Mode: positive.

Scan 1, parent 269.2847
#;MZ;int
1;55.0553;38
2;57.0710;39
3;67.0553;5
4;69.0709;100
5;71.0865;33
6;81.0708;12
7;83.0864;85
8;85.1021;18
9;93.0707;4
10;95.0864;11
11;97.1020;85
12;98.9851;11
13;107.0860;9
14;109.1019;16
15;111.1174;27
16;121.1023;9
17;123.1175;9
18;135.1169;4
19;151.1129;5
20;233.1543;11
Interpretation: Fragments: 97.1020 C7H13+, 83.0864 C6H11+, 71.0865 C5H11+, 69.0709 C5H9+, 57.0710 C4H9+, 55.0553 C4H7+. A weak lead: FOH 18:1, C18H36O, [M+H]+. (p = 0.57). Elutes at 19.8 min.

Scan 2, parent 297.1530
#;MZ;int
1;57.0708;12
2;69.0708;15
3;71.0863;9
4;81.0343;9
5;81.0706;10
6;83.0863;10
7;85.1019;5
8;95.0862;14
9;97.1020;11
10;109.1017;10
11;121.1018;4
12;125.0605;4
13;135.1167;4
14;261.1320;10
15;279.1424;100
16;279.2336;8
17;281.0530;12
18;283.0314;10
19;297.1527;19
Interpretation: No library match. Formula candidates: C16H25O3S+ (79% of fragment height). If right, neutral C16H24O3S, [M+H]+. Precursor loses H2O to 279.1424. Small ions: 109.1017 C8H13+, 97.1020 C7H13+, 95.0862 C7H11+, 83.0863 C6H11+, 81.0706 C6H9+, 81.0343 C5H5O+, 69.0708 C5H9+, 57.0708 C4H9+. Elutes at 19.8 min.

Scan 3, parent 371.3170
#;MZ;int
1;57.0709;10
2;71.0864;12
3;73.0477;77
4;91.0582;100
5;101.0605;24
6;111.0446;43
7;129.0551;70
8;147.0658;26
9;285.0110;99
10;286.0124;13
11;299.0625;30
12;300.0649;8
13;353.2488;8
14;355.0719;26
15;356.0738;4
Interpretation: Composition C22H43O4+; not identified further. A better scan would help confirm this. Some main peaks are unassigned, so the spectrum may be mixed. Elutes at 19.8 min.

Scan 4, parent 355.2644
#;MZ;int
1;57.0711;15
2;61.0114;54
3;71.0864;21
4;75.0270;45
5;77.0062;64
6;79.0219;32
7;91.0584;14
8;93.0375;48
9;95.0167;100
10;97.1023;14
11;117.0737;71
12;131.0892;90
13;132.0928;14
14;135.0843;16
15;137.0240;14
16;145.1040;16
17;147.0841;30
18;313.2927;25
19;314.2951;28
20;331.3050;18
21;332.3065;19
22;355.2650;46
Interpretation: Composition C24H35O2+; not identified further. A better scan would help confirm this. Some main peaks are unassigned, so the spectrum may be mixed. Elutes at 19.8 min.

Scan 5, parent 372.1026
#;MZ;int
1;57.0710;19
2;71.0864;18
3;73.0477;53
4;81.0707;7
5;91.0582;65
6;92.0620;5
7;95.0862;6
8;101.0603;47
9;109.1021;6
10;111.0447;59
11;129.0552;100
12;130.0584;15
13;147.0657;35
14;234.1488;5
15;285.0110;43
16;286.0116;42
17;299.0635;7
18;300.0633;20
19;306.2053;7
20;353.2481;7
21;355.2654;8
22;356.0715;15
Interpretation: Reads as metal adduct ion. A better scan would help confirm this. (p = 0.91). Elutes at 19.7 min.

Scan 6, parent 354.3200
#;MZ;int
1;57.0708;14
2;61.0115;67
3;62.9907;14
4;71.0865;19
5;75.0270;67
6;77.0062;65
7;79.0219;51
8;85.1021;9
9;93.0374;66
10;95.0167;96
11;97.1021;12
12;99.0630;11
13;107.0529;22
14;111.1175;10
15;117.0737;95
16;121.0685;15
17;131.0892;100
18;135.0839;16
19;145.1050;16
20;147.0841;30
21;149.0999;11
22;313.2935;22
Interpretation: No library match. No confident formula. Small ions: 111.1175 C8H15+, 97.1021 C7H13+, 85.1021 C6H13+, 71.0865 C5H11+, 57.0708 C4H9+. Elutes at 19.7 min.

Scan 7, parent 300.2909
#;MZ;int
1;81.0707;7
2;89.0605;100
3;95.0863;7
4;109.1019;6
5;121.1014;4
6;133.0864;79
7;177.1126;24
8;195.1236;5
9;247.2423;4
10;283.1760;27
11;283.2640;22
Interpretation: Assigned ions: 283.2640 C18H35O2+, 81.0707 C6H9+. Composition C18H38NO2+; not identified further. Some main peaks are unassigned, so the spectrum may be mixed. Elutes at 19.8 min.

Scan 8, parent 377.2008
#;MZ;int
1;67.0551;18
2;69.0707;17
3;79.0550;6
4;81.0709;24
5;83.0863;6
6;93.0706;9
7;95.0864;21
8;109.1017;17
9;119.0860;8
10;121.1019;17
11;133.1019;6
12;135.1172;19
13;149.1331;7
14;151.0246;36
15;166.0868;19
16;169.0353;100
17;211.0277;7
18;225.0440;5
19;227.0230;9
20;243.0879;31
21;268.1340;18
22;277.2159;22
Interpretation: Best ion formula, uncertain: C18H33O6S+. A better scan would help confirm this. (p = 0.69). Elutes at 19.8 min.

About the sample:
Source: Mus musculus
MS platform: Q-Exactive
Study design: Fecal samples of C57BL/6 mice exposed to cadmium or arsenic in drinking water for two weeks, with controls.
Sample metadata: time: 2 weeks exposure; medium: drinking water; strain: C57BL/6; method: nanoLC Q-Exactive positive DDA; material: feces
Project: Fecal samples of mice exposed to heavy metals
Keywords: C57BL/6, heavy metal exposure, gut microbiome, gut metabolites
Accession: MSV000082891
